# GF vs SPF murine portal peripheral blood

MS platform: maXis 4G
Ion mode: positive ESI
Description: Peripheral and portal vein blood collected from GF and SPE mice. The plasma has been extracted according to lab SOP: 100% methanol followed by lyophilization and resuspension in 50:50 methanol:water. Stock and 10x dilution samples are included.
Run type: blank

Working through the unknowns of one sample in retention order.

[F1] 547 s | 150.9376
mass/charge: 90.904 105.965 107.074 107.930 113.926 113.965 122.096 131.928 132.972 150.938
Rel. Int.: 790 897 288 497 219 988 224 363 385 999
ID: Likely inorganic or metal-containing ion.

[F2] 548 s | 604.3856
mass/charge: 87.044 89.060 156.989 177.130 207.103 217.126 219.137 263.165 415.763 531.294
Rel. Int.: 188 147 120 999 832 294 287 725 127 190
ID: Best ion formula, uncertain: C34H54NO8+.

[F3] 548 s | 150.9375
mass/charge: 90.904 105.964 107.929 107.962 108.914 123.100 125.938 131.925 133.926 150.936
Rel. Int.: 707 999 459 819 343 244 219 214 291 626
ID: Likely inorganic or metal-containing ion.

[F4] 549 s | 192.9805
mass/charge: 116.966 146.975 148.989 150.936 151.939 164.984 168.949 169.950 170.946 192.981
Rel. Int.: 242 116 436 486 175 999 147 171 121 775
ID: Likely inorganic or metal-containing ion.

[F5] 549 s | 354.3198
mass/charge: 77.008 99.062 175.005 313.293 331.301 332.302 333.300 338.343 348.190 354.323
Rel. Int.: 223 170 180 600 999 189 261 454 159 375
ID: No formula scored well. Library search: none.

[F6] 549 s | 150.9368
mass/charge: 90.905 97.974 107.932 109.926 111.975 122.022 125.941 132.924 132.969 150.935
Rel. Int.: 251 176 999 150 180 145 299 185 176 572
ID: Likely inorganic or metal-containing ion.

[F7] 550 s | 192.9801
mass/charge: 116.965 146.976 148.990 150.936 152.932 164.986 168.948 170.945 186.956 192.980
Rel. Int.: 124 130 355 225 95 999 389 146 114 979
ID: Likely inorganic or metal-containing ion.

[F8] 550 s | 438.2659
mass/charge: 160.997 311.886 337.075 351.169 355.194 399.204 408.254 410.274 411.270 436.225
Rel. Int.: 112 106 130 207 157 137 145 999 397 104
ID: Neutral losses: CO to 410.274. No formula scored well. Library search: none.

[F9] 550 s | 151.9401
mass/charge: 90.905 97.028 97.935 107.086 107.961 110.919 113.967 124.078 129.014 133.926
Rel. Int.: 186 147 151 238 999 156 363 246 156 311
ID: Likely inorganic or metal-containing ion.

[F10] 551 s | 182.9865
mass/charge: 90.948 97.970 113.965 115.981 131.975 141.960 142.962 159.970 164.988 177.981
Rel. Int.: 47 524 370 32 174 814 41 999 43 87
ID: Likely inorganic or metal-containing ion.

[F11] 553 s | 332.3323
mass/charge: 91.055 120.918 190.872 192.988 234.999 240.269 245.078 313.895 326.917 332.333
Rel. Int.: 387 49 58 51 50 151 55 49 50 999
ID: Tentatively Benzyl-dimethyl-tetradecylammonium, CCCCCCCCCCCCCC[N+](C)(C)Cc1ccccc1 or a related isomer (C23H42N, [M]+).

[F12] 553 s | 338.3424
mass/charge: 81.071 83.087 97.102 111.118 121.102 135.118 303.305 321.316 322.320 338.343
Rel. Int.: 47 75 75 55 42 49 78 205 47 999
annotation: [C6H9+] [C6H11+] [C7H13+] [C8H15+] [C9H13+] [C10H15+] - - - [C22H44NO+ (precursor)]
ID: The ion is C22H44NO+. Likely class: Fatty Acyls.

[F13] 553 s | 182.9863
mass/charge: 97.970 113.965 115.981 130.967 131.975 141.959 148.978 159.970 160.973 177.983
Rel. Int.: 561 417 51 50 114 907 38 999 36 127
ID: Likely inorganic or metal-containing ion.

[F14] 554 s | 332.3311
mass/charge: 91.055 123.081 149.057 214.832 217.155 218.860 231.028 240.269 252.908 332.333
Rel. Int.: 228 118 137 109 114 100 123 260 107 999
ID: Best ion formula, uncertain: C23H42N+.

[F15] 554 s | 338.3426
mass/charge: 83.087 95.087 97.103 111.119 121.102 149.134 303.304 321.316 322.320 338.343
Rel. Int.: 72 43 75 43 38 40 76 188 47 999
annotation: [C6H11+] [C7H11+] - - [C9H13+] [C11H17+] - - - [C22H44NO+ (precursor)]
ID: The ion is C22H44NO+. Likely class: Fatty Acyls.

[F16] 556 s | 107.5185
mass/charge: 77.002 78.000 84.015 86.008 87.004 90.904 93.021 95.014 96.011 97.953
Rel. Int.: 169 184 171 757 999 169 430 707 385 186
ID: No formula scored well. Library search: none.

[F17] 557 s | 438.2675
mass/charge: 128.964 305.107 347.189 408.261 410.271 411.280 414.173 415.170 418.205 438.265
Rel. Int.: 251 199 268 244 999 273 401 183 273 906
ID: Neutral losses: CH2O to 408.261. No formula scored well. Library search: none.

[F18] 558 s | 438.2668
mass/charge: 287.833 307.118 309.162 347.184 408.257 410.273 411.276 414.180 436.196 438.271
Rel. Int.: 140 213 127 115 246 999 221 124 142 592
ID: Neutral losses: CO to 410.273. No formula scored well. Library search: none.

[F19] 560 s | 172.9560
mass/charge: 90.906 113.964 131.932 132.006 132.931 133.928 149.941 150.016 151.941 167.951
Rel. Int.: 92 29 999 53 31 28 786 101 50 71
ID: Likely inorganic or metal-containing ion.

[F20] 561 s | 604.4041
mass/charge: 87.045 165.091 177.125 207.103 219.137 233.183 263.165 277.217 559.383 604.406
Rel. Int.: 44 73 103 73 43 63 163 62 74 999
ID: No formula scored well. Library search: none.

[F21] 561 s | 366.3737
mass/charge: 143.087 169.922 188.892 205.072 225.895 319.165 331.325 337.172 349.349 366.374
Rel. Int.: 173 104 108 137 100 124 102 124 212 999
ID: Best ion formula, uncertain: C24H48NO+.

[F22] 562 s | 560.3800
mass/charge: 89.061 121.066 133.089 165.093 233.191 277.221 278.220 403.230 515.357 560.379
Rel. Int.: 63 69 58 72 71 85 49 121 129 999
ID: No formula scored well. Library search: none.

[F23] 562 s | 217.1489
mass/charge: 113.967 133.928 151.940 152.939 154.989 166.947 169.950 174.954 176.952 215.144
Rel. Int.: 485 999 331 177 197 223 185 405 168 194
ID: No formula scored well. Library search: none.

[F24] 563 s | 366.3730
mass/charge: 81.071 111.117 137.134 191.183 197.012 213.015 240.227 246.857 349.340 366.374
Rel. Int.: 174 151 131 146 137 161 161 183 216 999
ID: Best ion formula, uncertain: C24H48NO+. A better scan would help confirm this. Some main peaks are unassigned, so the spectrum may be mixed.

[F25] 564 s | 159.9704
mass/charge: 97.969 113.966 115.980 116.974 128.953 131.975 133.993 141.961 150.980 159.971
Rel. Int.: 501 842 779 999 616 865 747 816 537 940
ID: Likely inorganic or metal-containing ion.

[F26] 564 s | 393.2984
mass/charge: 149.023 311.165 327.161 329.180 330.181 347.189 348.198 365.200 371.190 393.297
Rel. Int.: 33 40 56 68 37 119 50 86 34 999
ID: No formula scored well. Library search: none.

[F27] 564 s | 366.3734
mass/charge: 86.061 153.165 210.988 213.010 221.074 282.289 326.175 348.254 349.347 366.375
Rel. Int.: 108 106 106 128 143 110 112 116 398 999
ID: Best ion formula, uncertain: C24H48NO+. A better scan would help confirm this.

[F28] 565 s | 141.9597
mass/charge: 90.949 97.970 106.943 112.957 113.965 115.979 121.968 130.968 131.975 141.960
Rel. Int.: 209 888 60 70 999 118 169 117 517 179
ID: Likely inorganic or metal-containing ion.

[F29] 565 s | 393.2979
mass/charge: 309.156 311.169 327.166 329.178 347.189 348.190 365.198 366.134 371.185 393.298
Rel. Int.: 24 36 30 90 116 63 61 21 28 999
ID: The ion is C22H42NaO4+. This ion alone may not settle the call.

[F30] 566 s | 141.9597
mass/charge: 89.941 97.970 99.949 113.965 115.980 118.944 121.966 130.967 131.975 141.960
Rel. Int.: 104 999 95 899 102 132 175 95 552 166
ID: Likely inorganic or metal-containing ion.

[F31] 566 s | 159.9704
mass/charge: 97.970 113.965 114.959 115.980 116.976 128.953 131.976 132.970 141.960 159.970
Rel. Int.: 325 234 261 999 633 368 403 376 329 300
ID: Likely inorganic or metal-containing ion.

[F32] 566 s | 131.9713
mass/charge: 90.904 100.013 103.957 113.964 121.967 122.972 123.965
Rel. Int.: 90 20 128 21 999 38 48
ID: Likely inorganic or metal-containing ion.

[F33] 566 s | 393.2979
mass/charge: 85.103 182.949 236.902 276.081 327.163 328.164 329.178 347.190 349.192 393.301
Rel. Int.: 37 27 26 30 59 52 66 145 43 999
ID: The ion is C22H42NaO4+. This ion alone may not settle the call.

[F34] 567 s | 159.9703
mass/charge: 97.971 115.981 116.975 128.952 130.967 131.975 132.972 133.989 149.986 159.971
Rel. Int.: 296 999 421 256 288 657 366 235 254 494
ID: Best ion formula, uncertain: C4H2NO4S+.
